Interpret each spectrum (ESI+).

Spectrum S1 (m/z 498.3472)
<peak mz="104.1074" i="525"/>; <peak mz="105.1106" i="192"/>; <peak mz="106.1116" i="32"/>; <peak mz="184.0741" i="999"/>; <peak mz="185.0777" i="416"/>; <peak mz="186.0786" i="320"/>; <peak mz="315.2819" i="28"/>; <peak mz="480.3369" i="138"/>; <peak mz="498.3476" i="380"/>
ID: The ion is C24H51NO7P+. What was isolated is the M+2 isotope of that ion. Estimated probability 0.93. Retention 7.7 min.

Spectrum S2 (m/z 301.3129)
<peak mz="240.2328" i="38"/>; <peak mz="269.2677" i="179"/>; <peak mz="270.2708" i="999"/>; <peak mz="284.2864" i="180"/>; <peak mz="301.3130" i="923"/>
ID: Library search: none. Formula: undetermined. Mass differences fit NH3 to 284.2864, CH5N to 270.2708. Retention 7.4 min.

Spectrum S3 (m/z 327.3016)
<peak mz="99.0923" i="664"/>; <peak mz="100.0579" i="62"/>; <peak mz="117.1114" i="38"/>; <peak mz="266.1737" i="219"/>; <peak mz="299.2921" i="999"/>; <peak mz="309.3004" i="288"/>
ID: The ion is C19H39N2O2+. This scan alone may not settle the call. Retention 7.2 min.

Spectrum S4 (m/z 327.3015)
<peak mz="100.0760" i="141"/> C5H10NO+; <peak mz="117.1026" i="230"/> C5H13N2O+; <peak mz="211.2064" i="54"/> C14H27O+ (C5H12N2O lost); <peak mz="240.2328" i="38"/>; <peak mz="282.2437" i="999"/> C17H32NO2+ (C2H7N lost); <peak mz="327.3020" i="395"/> C19H39N2O2+ (precursor)
ID: C19H39N2O2+; most likely C19H38N2O2 as [M+H]+. No structure assigned. Estimated probability 0.87. Retention 7.6 min.

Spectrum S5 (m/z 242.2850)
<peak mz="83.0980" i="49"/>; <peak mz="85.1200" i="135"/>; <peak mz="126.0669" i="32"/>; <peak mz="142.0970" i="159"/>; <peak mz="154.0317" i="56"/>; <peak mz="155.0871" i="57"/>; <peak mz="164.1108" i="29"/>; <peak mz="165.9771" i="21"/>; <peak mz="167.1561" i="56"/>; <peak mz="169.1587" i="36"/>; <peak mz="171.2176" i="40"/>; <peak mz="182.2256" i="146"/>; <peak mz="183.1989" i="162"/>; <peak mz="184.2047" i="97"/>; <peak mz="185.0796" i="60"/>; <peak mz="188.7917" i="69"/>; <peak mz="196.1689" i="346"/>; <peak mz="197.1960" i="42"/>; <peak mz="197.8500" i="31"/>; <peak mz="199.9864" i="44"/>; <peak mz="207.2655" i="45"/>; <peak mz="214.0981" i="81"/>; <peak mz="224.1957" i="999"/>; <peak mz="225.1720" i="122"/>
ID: Tentative composition C16H36N+. Some main peaks are unassigned, so the spectrum may be mixed. Retention 7.8 min.

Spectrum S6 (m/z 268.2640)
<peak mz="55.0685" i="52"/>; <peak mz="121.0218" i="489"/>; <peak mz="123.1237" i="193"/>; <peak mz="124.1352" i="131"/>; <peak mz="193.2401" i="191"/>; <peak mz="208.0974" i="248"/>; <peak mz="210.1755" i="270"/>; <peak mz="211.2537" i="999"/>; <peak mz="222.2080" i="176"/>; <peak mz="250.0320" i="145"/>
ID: Tentative composition C17H34NO+. This scan alone may not settle the call. Some main peaks are unassigned, so the spectrum may be mixed. Retention 7.3 min.

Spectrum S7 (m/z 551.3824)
<peak mz="104.1074" i="504"/> C5H14NO+; <peak mz="146.9824" i="62"/>; <peak mz="184.0741" i="54"/> C10H11NNaO+; <peak mz="346.3348" i="32"/>; <peak mz="492.3097" i="999"/> C29H43NNaO4+ (C3H9N lost); <peak mz="551.3835" i="118"/> C32H52N2NaO4+ (precursor)
ID: Tentative composition C32H52N2NaO4+. Another ion of the same compound would help confirm this. Estimated probability 0.73. Retention 7.9 min.

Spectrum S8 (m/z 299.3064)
<peak mz="268.2646" i="999"/> C17H34NO+ (CH5N lost); <peak mz="282.2803" i="269"/> C18H36NO+ (NH3 lost); <peak mz="299.3068" i="822"/> C18H39N2O+ (precursor)
ID: C18H39N2O+; most likely C18H38N2O as [M+H]+. No structure assigned. Estimated probability 0.88. Retention 7.6 min.

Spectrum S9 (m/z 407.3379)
<peak mz="95.0858" i="33"/>; <peak mz="97.1016" i="71"/> C7H13+; <peak mz="99.1171" i="39"/>; <peak mz="109.1013" i="55"/> C8H13+; <peak mz="111.1174" i="65"/> C8H15+; <peak mz="113.1330" i="30"/>; <peak mz="117.0913" i="36"/>; <peak mz="123.0812" i="20"/>; <peak mz="123.1171" i="61"/> C9H15+; <peak mz="133.0863" i="999"/>; <peak mz="137.1334" i="36"/>; <peak mz="151.0973" i="65"/> C6H15O4+; <peak mz="151.1486" i="25"/>; <peak mz="169.1954" i="23"/>; <peak mz="177.1127" i="159"/>; <peak mz="195.1231" i="73"/> C8H19O5+; <peak mz="239.1494" i="137"/> C10H23O6+ (C12H24 lost); <peak mz="349.3119" i="20"/>; <peak mz="389.3075" i="48"/>
ID: C22H47O6+; most likely C22H46O6 as [M+H]+. No structure assigned. Estimated probability 0.96. Retention 7.7 min.
Structure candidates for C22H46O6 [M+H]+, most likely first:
- Laureth-5, CCCCCCCCCCCCOCCOCCOCCOCCOCCO: 0.30
- CCCCCCCCC(C)CCOCCOCCOCCOCCOCCO: 0.03
- other: 0.67

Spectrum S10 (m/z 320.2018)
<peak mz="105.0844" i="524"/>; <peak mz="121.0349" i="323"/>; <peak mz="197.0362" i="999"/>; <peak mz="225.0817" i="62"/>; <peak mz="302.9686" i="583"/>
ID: Tentative composition C22H26NO+. This scan alone may not settle the call. Some main peaks are unassigned, so the spectrum may be mixed. Retention 7.2 min.

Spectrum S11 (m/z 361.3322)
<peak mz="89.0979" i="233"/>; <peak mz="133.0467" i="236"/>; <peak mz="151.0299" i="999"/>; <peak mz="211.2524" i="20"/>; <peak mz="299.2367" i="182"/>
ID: The ion is C21H45O4+. This scan alone may not settle the call. Some main peaks are unassigned, so the spectrum may be mixed. Retention 7.1 min.

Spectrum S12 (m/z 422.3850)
<peak mz="93.9859" i="55"/>; <peak mz="102.9033" i="59"/>; <peak mz="107.0699" i="59"/> C4H11O3+; <peak mz="109.1016" i="115"/> C8H13+; <peak mz="117.0711" i="57"/> C9H9+; <peak mz="133.0863" i="466"/>; <peak mz="149.8477" i="62"/>; <peak mz="160.8428" i="67"/>; <peak mz="177.1129" i="104"/>; <peak mz="178.1216" i="69"/>; <peak mz="182.0590" i="57"/>; <peak mz="195.1234" i="366"/> C8H19O5+; <peak mz="219.9835" i="57"/>; <peak mz="227.2011" i="999"/> C14H27O2+ (C9H25NO3 lost); <peak mz="303.6959" i="59"/>; <peak mz="313.0460" i="57"/>; <peak mz="390.2751" i="69"/>; <peak mz="404.3556" i="118"/>; <peak mz="405.3569" i="98"/> C23H49O5+ (NH3 lost)
ID: C23H52NO5+; most likely C23H48O5 as [M+NH4]+. No structure assigned. Estimated probability 0.81. Retention 7.2 min.
Structure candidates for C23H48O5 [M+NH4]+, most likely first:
- 2-[2-[2-(2-pentadecoxyethoxy)ethoxy]ethoxy]ethanol, CCCCCCCCCCCCCCCOCCOCCOCCOCCO: 0.48
- CC(C)CCCC(C)CCCC(C)CCOCCOCCOCCOCCO: 0.03
- other: 0.49

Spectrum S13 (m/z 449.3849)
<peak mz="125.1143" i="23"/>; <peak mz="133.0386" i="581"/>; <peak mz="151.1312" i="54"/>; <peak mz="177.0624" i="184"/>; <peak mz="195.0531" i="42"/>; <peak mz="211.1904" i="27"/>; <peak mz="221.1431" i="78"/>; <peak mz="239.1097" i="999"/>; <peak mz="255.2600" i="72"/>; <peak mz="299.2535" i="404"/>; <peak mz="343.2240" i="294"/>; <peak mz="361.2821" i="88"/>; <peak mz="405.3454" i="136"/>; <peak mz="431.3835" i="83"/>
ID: The ion is C25H53O6+. This scan alone may not settle the call. Some main peaks are unassigned, so the spectrum may be mixed. Retention 7.2 min.

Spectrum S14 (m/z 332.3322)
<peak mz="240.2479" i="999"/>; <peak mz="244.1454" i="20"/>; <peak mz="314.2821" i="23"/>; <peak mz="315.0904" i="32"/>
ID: Tentative composition C23H42N+. Some main peaks are unassigned, so the spectrum may be mixed. Retention 7.8 min.

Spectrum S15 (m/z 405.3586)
<peak mz="97.1016" i="55"/> C7H13+; <peak mz="99.1171" i="26"/>; <peak mz="107.0708" i="109"/> C4H11O3+; <peak mz="111.1173" i="37"/>; <peak mz="133.0866" i="999"/>; <peak mz="151.0972" i="158"/> C6H15O4+; <peak mz="177.1131" i="162"/>; <peak mz="195.1237" i="478"/> C8H19O5+
ID: C23H49O5+; most likely C23H48O5 as [M+H]+. No structure assigned. Estimated probability 0.99. Retention 7.2 min.
Structure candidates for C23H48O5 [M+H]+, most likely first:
- 2-[2-[2-(2-pentadecoxyethoxy)ethoxy]ethoxy]ethanol, CCCCCCCCCCCCCCCOCCOCCOCCOCCO: 0.30
- other: 0.70

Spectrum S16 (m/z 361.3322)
<peak mz="97.1014" i="87"/> C7H13+; <peak mz="99.1170" i="34"/>; <peak mz="107.0705" i="116"/> C4H11O3+; <peak mz="111.1173" i="35"/>; <peak mz="133.0864" i="585"/>; <peak mz="151.0970" i="999"/> C6H15O4+
ID: Tentatively 2-[2-(2-pentadecoxyethoxy)ethoxy]ethanol, CCCCCCCCCCCCCCCOCCOCCOCCO or a related isomer (C21H44O4, [M+H]+). Estimated probability 0.52. Retention 7.1 min.
Structure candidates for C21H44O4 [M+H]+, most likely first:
- 2-[2-(2-pentadecoxyethoxy)ethoxy]ethanol, CCCCCCCCCCCCCCCOCCOCCOCCO: 0.40
- other: 0.60

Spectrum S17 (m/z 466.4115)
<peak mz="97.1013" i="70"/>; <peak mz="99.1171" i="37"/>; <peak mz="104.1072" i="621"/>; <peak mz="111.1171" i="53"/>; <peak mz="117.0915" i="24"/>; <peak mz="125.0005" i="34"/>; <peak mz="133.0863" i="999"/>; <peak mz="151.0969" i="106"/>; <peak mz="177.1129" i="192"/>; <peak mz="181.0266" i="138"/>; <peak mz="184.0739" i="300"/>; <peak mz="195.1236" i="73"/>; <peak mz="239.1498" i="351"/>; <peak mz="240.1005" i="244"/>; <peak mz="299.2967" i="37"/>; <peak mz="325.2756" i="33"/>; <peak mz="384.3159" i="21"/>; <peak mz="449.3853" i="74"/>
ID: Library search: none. Formula: undetermined. Fragments with one fitting formula: 111.1171 C8H15+, 104.1072 C5H14NO+, 97.1013 C7H13+. Retention 7.2 min.

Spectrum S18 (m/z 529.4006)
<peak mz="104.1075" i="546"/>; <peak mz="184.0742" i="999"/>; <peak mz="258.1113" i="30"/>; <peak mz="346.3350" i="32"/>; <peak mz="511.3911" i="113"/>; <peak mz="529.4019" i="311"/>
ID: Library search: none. Ranked ion formulas (unconfirmed): C32H53N2O4+ (93% of fragment height); C25H58N2O7P+ (100% of fragment height). Top candidate: [M+H]+ of C32H52N2O4. Under C32H53N2O4+: peaks explained: 511.3911 C32H51N2O3+, 104.1075 C5H14NO+. Mass differences fit H2O to 511.3911. Retention 7.8 min.

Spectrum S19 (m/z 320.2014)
<peak mz="95.0857" i="27"/>; <peak mz="97.1013" i="36"/>; <peak mz="99.0438" i="30"/>; <peak mz="103.1220" i="33"/>; <peak mz="105.0702" i="999"/> C8H9+; <peak mz="109.1012" i="35"/>; <peak mz="110.9897" i="26"/>; <peak mz="112.8727" i="26"/>; <peak mz="127.0761" i="33"/>; <peak mz="134.1037" i="30"/>; <peak mz="145.1023" i="26"/>; <peak mz="152.0977" i="29"/>; <peak mz="164.1072" i="55"/> C10H14NO+ (C12H12 lost); <peak mz="169.1211" i="33"/>; <peak mz="260.2015" i="48"/>; <peak mz="281.2822" i="35"/>; <peak mz="302.1823" i="44"/>; <peak mz="302.2148" i="113"/>; <peak mz="302.2491" i="39"/>
ID: Tentative composition C22H26NO+. Estimated probability 0.67. Retention 7.4 min.

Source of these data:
Organism or sample type: Homo sapiens
Mass spectrometer: LTQ Orbitrap Velos
Time: 24 h
Treatment: mock infection
Material: cells
Strain: HEK293T-ACE2
Title: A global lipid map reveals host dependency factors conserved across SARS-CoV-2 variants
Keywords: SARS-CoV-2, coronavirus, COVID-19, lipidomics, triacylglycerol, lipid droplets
